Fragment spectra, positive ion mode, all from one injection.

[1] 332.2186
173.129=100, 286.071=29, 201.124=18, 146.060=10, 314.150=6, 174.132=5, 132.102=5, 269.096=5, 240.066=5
C15H30N3O5+; most likely C15H29N3O5 as [M+H]+. No structure assigned. Likely class: Carboxylic acids and derivatives. A better scan would help confirm this. Retention time: 188 s.
Ranked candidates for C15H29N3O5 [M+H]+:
- Ser-Leu-Leu, CC(C)CC(NC(=O)C(CC(C)C)NC(=O)C(N)CO)C(=O)O 0.19
- Ser-Leu-Ile, CCC(C)C(NC(=O)C(CC(C)C)NC(=O)C(N)CO)C(=O)O 0.08
- Ser-Ile-Leu, CCC(C)C(NC(=O)C(N)CO)C(=O)NC(CC(C)C)C(=O)O 0.06
- Ser-Ile-Ile, CCC(C)C(NC(=O)C(NC(=O)C(N)CO)C(C)CC)C(=O)O 0.04
- other 0.63
Annotated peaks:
- 132.102 = C6H14NO2+
- 146.060 = C9H8NO+
- 173.129 = C8H17N2O2+
- 201.124 = C9H17N2O3+

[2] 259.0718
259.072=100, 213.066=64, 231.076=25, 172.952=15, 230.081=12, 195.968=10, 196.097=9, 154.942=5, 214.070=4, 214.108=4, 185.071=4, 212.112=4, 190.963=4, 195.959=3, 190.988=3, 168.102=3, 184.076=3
Best ion formula, uncertain: C13H11N2O4+. Retention time: 188 s.
Annotated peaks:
- 184.076 = C12H10NO+
- 185.071 = C11H9N2O+
- 213.066 = C12H9N2O2+
- 231.076 = C12H11N2O3+
- 259.072 = precursor

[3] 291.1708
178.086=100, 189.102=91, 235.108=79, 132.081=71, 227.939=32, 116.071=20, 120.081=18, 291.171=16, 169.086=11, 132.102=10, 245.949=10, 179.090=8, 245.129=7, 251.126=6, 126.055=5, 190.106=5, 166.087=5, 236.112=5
C16H23N2O3+; most likely C16H22N2O3 as [M+H]+. No structure assigned. Retention time: 190 s.
Annotated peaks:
- 116.071 = C5H10NO2+
- 120.081 = C8H10N+
- 126.055 = C6H8NO2+
- 132.081 = C9H10N+
- 132.102 = C6H14NO2+
- 166.087 = C9H12NO2+
- 169.086 = C9H13O3+
- 178.086 = C10H12NO2+
- 189.102 = C11H13N2O+
- 235.108 = C12H15N2O3+
- 245.129 = C14H17N2O2+
- 291.171 = precursor

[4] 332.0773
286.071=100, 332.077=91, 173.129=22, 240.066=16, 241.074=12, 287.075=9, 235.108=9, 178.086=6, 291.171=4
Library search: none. No confident formula. Losses from the precursor: CH2O2 to 286.071. Retention time: 190 s.

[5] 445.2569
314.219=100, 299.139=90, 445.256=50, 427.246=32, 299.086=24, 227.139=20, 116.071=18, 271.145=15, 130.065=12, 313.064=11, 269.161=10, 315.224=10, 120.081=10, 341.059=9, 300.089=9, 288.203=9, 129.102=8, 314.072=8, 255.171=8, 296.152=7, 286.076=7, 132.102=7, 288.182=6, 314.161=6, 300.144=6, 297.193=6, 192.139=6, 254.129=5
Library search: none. Formula candidates: C22H33N6O4+ 0.10. Losses from the precursor: H2O to 427.246. By mass alone: 132.102 C6H14NO2+, 130.065 C9H8N+, 129.102 C6H13N2O+, 120.081 C8H10N+, 116.071 C5H10NO2+. Retention time: 192 s.

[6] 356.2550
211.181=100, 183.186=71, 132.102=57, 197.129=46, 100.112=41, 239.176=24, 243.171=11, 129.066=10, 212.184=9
Best ion formula, uncertain: C18H34N3O4+. Retention time: 195 s.
Annotated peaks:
- 100.112 = C6H14N+
- 129.066 = C5H9N2O2+
- 132.102 = C6H14NO2+
- 183.186 = C11H23N2+
- 197.129 = C10H17N2O2+
- 211.181 = C12H23N2O+
- 239.176 = C13H23N2O2+
- 243.171 = C12H23N2O3+

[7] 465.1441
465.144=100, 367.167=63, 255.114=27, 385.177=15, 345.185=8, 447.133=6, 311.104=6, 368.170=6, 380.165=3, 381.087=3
C16H31N2NaO8PS+; most likely C16H31N2O8PS as [M+Na]+. No structure assigned. Likely class: Carboxylic acids and derivatives. This ion alone may not settle the call. Retention time: 205 s.
Annotated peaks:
- 367.167 = C16H28N2NaO4S+
- 385.177 = C16H30N2NaO5S+
- 447.133 = C16H29N2NaO7PS+
- 465.144 = precursor

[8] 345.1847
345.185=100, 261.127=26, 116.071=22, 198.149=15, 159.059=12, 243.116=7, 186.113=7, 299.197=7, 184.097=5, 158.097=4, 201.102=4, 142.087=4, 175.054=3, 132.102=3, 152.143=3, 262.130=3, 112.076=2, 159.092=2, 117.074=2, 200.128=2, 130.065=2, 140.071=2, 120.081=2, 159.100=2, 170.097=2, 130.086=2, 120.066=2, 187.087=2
Best ion formula, uncertain: C16H29N2O4S+. Retention time: 205 s.
Annotated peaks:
- 112.076 = C6H10NO+
- 116.071 = C5H10NO2+
- 120.066 = C4H10NO3+
- 120.081 = C8H10N+
- 130.065 = C9H8N+
- 130.086 = C6H12NO2+
- 132.102 = C6H14NO2+
- 140.071 = C7H10NO2+
- 142.087 = C7H12NO2+
- 152.143 = C10H18N+
- 158.097 = C11H12N+
- 159.059 = C6H11N2OS+
- 159.092 = C10H11N2+
- 170.097 = C12H12N+
- 184.097 = C9H14NO3+
- 186.113 = C9H16NO3+
- 187.087 = C11H11N2O+
- 198.149 = C11H20NO2+
- 200.128 = C10H18NO3+
- 243.116 = C11H19N2O2S+
- 261.127 = C11H21N2O3S+
- 299.197 = C15H27N2O4+
- 345.185 = precursor

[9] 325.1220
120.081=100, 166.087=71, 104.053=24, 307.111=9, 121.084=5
[M+H]+ of C15H20N2O4S; probably N-formylmethionylphenylalanine, CSCCC(NC=O)C(=O)NC(Cc1ccccc1)C(=O)O or a near isomer. Likely class: Carboxylic acids and derivatives. Retention time: 207 s.
Ranked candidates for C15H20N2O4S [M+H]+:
- N-formylmethionylphenylalanine, CSCCC(NC=O)C(=O)NC(Cc1ccccc1)C(=O)O 0.75
- other 0.25
Annotated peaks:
- 104.053 = C4H10NS+
- 120.081 = C8H10N+
- 166.087 = C9H12NO2+
- 307.111 = C15H19N2O3S+

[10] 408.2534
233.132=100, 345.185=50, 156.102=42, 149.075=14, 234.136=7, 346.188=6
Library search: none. Formula candidates: C26H34NO3+ 0.85. Top candidate: [M+H]+ of C26H33NO3. If C26H34NO3+: fragment formulas: 345.185 C24H25O2+, 233.132 C18H17+, 156.102 C8H14NO2+. Retention time: 242 s.

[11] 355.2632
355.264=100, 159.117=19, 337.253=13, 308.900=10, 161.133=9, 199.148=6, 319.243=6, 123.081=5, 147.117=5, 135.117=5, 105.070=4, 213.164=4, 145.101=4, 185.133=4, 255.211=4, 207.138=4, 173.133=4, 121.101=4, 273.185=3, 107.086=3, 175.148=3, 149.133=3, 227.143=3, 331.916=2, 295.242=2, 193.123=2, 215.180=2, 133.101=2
C24H35O2+; most likely C24H38O4 as [M+H-2H2O]+. No structure assigned. Likely class: Steroids and steroid derivatives. Retention time: 332 s.
Annotated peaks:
- 105.070 = C8H9+
- 107.086 = C8H11+
- 121.101 = C9H13+
- 123.081 = C8H11O+
- 133.101 = C10H13+
- 135.117 = C10H15+
- 145.101 = C11H13+
- 147.117 = C11H15+
- 149.133 = C11H17+
- 159.117 = C12H15+
- 161.133 = C12H17+
- 173.133 = C13H17+
- 175.148 = C13H19+
- 185.133 = C14H17+
- 193.123 = C12H17O2+
- 199.148 = C15H19+
- 207.138 = C13H19O2+
- 213.164 = C16H21+
- 215.180 = C16H23+
- 227.143 = C16H19O+
- 255.211 = C19H27+
- 273.185 = C18H25O2+
- 295.242 = C22H31+
- 319.243 = C24H31+
- 337.253 = C24H33O+
- 355.264 = precursor

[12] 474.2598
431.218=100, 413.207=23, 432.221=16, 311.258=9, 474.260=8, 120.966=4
A weak lead: LPE 16:1, C21H42NO7P, [M+Na]+. Retention time: 412 s.
Annotated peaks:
- 311.258 = C19H35O3+
- 413.207 = C19H35NaO6P+
- 431.218 = C19H37NaO7P+
- 474.260 = precursor

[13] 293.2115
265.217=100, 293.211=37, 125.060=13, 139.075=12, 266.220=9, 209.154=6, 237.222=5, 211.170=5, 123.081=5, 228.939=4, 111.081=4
Best ion formula, uncertain: C18H29O3+. Retention time: 427 s.
Annotated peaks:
- 111.081 = C7H11O+
- 123.081 = C8H11O+
- 125.060 = C7H9O2+
- 139.075 = C8H11O2+
- 209.154 = C13H21O2+
- 211.170 = C13H23O2+
- 237.222 = C16H29O+
- 265.217 = C17H29O2+
- 293.211 = precursor

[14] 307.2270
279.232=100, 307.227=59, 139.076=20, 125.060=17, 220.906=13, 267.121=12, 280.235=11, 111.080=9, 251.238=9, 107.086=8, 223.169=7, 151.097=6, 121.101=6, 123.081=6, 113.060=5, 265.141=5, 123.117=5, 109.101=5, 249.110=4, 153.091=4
C19H31O3+; most likely C19H30O3 as [M+H]+. No structure assigned. Retention time: 440 s.
Annotated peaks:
- 107.086 = C8H11+
- 109.101 = C8H13+
- 111.080 = C7H11O+
- 113.060 = C6H9O2+
- 121.101 = C9H13+
- 123.081 = C8H11O+
- 123.117 = C9H15+
- 125.060 = C7H9O2+
- 139.076 = C8H11O2+
- 153.091 = C9H13O2+
- 223.169 = C14H23O2+
- 251.238 = C17H31O+
- 279.232 = C18H31O2+
- 307.227 = precursor

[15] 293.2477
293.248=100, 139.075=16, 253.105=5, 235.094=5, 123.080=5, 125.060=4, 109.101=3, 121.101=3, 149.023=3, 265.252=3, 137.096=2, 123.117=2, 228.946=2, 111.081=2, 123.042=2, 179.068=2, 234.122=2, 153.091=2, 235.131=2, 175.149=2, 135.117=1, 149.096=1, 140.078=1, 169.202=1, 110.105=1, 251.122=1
C19H33O2+; most likely C19H32O2 as [M+H]+. No structure assigned. Retention time: 457 s.
Annotated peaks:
- 109.101 = C8H13+
- 111.081 = C7H11O+
- 121.101 = C9H13+
- 123.080 = C8H11O+
- 123.117 = C9H15+
- 125.060 = C7H9O2+
- 135.117 = C10H15+
- 137.096 = C9H13O+
- 139.075 = C8H11O2+
- 149.096 = C10H13O+
- 153.091 = C9H13O2+
- 175.149 = C13H19+
- 265.252 = C18H33O+
- 293.248 = precursor

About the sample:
Source: Chitinophaga sp. OK723
MS platform: Q Exactive
Strain: Chitinophaga sp. OK723
Material: culture supernatant
Extract: methanol-water (1:1)
Medium: R2A
Method: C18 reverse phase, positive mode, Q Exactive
Data set: Populus trees 153 microbial isolates
